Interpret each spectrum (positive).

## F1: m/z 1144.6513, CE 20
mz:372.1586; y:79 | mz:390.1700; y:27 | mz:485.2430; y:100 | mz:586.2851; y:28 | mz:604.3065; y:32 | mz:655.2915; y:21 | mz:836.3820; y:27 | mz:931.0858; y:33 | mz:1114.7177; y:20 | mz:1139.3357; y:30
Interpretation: Reads as multiply charged ion. This ion alone may not settle the call. The spectrum may be mixed. RT 2.4 min.

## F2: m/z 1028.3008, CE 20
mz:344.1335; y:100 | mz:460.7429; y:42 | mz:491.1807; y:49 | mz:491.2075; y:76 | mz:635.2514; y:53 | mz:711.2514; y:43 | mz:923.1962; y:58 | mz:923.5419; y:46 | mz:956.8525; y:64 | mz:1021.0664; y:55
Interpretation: Reads as multiply charged ion. This ion alone may not settle the call. The spectrum may be mixed. RT 2.0 min.

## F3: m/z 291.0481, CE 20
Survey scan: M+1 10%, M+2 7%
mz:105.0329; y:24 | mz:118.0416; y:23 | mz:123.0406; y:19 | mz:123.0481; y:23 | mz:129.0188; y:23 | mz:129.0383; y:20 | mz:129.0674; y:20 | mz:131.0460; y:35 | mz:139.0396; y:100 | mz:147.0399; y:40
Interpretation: By mass alone: 139.0396 C7H7O3+, 129.0188 C5H5O4+. RT 0.2 min.

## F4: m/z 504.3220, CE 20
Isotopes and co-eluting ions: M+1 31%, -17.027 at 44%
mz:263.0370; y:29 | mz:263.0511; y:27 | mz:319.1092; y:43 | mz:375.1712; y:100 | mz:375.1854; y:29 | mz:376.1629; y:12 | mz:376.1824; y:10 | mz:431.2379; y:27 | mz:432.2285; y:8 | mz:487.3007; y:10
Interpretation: Best ion formula, uncertain: C29H47NO4P+. This ion alone may not settle the call. RT 1.8 min.

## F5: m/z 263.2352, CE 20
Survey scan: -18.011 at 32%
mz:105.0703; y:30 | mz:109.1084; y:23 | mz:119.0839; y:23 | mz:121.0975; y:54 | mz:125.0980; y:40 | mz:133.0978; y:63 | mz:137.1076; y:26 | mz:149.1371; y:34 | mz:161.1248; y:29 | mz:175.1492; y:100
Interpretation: Best ion formula, uncertain: C18H31O+. Some main peaks are unassigned, so the spectrum may be mixed. RT 2.3 min.

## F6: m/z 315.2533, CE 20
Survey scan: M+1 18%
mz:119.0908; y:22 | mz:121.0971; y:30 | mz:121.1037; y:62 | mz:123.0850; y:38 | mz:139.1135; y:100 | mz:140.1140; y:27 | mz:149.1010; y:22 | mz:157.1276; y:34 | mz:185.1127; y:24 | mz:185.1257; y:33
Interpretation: Composition C18H35O4+; not identified further. This scan alone may not settle the call. Some main peaks are unassigned, so the spectrum may be mixed. RT 2.3 min.

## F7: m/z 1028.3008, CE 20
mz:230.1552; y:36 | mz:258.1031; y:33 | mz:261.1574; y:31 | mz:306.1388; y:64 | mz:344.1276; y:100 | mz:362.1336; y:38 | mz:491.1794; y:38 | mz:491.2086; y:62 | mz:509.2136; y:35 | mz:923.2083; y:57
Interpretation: Reads as multiply charged ion. This ion alone may not settle the call. The spectrum may be mixed. RT 2.0 min.

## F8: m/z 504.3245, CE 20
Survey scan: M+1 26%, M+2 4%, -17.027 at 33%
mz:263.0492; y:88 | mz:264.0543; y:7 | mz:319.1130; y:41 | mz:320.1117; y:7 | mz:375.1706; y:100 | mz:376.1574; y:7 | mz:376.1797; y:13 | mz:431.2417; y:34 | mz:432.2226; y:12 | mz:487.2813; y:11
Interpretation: Best ion formula, uncertain: C29H47NO4P+. This ion alone may not settle the call. RT 1.9 min.

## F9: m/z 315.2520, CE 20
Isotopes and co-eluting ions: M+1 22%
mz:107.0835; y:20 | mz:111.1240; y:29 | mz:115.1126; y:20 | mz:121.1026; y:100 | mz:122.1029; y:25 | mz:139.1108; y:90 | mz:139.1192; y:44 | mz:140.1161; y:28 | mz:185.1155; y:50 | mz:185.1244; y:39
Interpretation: Composition C18H35O4+; not identified further. This scan alone may not settle the call. RT 2.3 min.

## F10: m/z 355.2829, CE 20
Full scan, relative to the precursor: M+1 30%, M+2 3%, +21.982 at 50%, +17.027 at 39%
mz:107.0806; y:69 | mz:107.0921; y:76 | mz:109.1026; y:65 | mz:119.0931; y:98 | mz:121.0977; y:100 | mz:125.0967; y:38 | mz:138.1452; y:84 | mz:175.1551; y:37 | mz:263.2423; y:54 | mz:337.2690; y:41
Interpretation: Best ion formula, uncertain: C21H39O4+. Some main peaks are unassigned, so the spectrum may be mixed. RT 2.3 min.

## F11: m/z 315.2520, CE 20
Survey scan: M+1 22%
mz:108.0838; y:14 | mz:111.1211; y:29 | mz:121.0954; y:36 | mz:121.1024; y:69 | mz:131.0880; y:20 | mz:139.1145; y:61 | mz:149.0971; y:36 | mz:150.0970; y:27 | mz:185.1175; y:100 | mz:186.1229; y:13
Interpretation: Tentatively Dibutyl sebacate, CCCCOC(=O)CCCCCCCCC(=O)OCCCC or a related isomer (C18H34O4, [M+H]+). RT 2.3 min.

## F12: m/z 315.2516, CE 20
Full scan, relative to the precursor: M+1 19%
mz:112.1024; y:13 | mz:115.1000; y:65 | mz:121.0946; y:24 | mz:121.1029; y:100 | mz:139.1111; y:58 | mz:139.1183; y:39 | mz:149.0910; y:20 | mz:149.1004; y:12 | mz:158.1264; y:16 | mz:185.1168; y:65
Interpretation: Composition C18H35O4+; not identified further. This scan alone may not settle the call. Some main peaks are unassigned, so the spectrum may be mixed. RT 2.3 min.

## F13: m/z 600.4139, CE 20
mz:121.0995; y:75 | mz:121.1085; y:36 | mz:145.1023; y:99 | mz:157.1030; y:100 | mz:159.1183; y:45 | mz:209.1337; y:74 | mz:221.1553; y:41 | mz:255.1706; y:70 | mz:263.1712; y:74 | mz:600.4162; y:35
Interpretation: Not annotated. RT 2.4 min.

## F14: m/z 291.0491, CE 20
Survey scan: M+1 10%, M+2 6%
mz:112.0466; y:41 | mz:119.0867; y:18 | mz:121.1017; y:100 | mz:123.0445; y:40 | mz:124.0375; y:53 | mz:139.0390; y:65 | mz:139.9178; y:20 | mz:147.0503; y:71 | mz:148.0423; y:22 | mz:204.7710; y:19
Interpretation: By mass alone: 123.0445 C7H7O2+. RT 0.3 min.

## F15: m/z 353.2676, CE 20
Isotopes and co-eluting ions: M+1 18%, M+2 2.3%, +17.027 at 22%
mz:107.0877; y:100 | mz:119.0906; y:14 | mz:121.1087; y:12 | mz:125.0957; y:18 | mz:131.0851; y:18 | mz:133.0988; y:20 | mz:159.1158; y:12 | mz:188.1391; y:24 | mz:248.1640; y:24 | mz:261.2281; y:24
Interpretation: Best ion formula, uncertain: C21H37O4+. Some main peaks are unassigned, so the spectrum may be mixed. RT 2.0 min.

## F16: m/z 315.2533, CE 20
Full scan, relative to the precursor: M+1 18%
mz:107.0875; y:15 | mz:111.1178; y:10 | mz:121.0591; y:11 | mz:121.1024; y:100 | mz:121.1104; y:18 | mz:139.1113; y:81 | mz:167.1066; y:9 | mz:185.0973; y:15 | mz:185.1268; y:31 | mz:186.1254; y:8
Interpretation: C18H35O4+; most likely C18H34O4 as [M+H]+. No structure assigned. RT 2.3 min.

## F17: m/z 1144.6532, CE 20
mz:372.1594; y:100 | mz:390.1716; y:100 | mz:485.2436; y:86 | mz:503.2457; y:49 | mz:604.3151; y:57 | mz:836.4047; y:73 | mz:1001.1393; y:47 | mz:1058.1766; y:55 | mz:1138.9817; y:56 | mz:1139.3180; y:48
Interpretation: Reads as multiply charged ion. This ion alone may not settle the call. The spectrum may be mixed. RT 2.4 min.

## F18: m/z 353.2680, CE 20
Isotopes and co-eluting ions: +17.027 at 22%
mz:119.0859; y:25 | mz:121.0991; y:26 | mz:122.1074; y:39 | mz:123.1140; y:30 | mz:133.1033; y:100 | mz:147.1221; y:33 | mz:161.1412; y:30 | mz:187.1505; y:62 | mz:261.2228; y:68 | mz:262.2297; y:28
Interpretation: Best ion formula, uncertain: C21H37O4+. Some main peaks are unassigned, so the spectrum may be mixed. RT 2.0 min.

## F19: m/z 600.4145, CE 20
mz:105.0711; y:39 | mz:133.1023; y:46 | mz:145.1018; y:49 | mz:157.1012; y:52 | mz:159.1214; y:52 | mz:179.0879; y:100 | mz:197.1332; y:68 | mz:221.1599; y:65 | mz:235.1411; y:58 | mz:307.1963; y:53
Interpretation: By mass alone: 157.1012 C12H13+, 145.1018 C11H13+. RT 2.4 min.

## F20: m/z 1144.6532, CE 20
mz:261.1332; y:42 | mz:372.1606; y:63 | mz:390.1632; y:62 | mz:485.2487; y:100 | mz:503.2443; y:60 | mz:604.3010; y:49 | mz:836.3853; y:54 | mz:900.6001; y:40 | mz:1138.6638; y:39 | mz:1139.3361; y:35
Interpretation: Reads as multiply charged ion. This ion alone may not settle the call. The spectrum may be mixed. RT 2.4 min.

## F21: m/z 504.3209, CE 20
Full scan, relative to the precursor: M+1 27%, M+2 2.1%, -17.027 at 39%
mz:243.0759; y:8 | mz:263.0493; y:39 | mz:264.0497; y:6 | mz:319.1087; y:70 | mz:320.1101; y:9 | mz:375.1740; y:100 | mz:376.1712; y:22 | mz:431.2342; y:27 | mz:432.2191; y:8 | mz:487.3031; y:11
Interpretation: C29H47NO4P+; most likely C29H43O4P as [M+NH4]+. No structure assigned. This ion alone may not settle the call. RT 1.8 min.
Peak assignments: 319.1087 C17H20O4P+ (C12H27N lost); 375.1740 C21H28O4P+ (C8H19N lost); 431.2342 C25H36O4P+ (C4H11N lost)

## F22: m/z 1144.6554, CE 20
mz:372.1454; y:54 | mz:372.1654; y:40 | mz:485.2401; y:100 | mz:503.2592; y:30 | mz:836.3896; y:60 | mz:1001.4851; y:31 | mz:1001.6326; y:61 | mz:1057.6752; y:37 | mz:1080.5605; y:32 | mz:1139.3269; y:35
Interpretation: Reads as multiply charged ion. This ion alone may not settle the call. The spectrum may be mixed. RT 2.4 min.

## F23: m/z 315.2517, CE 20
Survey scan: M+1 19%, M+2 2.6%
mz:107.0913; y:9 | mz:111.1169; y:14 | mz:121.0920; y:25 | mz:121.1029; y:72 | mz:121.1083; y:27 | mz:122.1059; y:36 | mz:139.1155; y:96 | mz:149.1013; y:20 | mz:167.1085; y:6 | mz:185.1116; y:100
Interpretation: Composition C18H35O4+; not identified further. This scan alone may not settle the call. Some main peaks are unassigned, so the spectrum may be mixed. RT 2.3 min.

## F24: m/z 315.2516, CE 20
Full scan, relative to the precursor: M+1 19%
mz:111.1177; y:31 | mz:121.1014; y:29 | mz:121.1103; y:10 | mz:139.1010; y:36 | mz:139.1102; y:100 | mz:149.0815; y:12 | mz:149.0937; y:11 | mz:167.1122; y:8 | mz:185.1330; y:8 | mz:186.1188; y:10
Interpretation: Composition C18H35O4+; not identified further. Some main peaks are unassigned, so the spectrum may be mixed. RT 2.3 min.

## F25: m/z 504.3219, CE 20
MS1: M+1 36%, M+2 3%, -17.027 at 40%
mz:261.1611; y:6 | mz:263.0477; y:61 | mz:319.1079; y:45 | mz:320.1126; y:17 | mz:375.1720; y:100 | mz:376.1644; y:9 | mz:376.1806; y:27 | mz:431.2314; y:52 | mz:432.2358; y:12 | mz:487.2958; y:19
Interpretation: [M+NH4]+ of C29H43O4P; best candidate, uncertain: CC(C)(C)c1cc2c(c(C(C)(C)C)c1)OP(=O)(O)Oc1c(cc(C(C)(C)C)cc1C(C)(C)C)C2. RT 1.8 min.
Peak assignments: 261.1611 C13H26O3P+; 319.1079 C17H20O4P+ (C12H27N lost); 375.1720 C21H28O4P+ (C8H19N lost); 376.1806 C21H29O4P+•; 487.2958 C29H44O4P+ (NH3 lost)
Possible structures for C29H43O4P [M+NH4]+ (probability): CC(C)(C)c1cc2c(c(C(C)(C)C)c1)OP(=O)(O)Oc1c(cc(C(C)(C)C)cc1C(C)(C)C)C2: 60%; other: 40%

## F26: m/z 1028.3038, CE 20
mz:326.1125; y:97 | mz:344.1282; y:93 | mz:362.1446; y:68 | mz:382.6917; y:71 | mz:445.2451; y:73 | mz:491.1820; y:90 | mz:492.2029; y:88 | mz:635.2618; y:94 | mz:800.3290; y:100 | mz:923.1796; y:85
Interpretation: Reads as multiply charged ion. This ion alone may not settle the call. The spectrum may be mixed. RT 2.0 min.

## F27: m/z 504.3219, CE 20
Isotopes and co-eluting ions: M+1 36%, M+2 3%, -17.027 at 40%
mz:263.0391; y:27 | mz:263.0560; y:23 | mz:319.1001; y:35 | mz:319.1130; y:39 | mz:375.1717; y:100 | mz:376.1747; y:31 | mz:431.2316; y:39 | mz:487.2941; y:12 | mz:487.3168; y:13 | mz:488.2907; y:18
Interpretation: Best ion formula, uncertain: C29H47NO4P+. This ion alone may not settle the call. RT 1.8 min.

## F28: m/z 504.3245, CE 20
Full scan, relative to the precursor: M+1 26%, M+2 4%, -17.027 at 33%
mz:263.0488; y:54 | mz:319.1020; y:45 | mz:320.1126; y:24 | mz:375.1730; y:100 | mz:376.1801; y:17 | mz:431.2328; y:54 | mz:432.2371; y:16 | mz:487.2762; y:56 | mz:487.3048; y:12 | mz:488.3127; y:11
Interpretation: Best ion formula, uncertain: C29H47NO4P+. This ion alone may not settle the call. RT 1.9 min.

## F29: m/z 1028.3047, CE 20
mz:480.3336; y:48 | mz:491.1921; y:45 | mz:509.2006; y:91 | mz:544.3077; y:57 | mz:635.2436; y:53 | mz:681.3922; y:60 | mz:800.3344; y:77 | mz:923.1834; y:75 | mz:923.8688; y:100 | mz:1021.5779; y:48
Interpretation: Reads as multiply charged ion. This ion alone may not settle the call. The spectrum may be mixed. RT 2.0 min.

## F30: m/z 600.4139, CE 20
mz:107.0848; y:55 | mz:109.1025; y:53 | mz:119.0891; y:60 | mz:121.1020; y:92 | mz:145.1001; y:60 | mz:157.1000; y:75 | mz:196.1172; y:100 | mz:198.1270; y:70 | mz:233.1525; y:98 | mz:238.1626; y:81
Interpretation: By mass alone: 107.0848 C8H11+. RT 2.4 min.

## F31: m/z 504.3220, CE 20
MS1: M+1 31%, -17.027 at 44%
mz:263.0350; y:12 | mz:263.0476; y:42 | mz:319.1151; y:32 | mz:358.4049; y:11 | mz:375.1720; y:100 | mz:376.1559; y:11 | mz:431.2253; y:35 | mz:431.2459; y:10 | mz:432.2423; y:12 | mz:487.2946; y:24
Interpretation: Best ion formula, uncertain: C29H47NO4P+. This ion alone may not settle the call. RT 1.8 min.
Peak assignments: 375.1720 C21H28O4P+ (C8H19N lost); 432.2423 C25H37O4P+•; 487.2946 C29H44O4P+ (NH3 lost)

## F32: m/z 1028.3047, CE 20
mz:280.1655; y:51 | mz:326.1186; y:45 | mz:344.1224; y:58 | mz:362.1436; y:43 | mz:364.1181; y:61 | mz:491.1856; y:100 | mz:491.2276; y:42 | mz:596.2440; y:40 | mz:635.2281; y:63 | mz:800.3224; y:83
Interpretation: Reads as multiply charged ion. This ion alone may not settle the call. The spectrum may be mixed. RT 2.0 min.

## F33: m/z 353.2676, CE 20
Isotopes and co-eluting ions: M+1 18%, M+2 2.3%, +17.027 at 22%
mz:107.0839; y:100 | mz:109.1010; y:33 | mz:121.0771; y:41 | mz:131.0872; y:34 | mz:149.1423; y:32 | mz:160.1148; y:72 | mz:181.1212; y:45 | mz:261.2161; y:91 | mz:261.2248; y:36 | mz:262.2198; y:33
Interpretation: Best ion formula, uncertain: C21H37O4+. Some main peaks are unassigned, so the spectrum may be mixed. RT 2.0 min.

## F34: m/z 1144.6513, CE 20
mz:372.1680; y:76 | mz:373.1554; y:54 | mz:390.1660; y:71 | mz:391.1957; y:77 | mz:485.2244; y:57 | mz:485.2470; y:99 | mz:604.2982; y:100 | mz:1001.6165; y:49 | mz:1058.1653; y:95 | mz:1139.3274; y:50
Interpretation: Reads as multiply charged ion. This ion alone may not settle the call. The spectrum may be mixed. RT 2.4 min.

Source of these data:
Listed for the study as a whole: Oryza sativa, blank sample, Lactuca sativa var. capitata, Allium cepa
MS platform: Waters Xevo G2 Q-Tof
Run details: organism: Corchorus olitorius; growth med: soil (promix and vermiculite); tissue: leaf, stem
Project: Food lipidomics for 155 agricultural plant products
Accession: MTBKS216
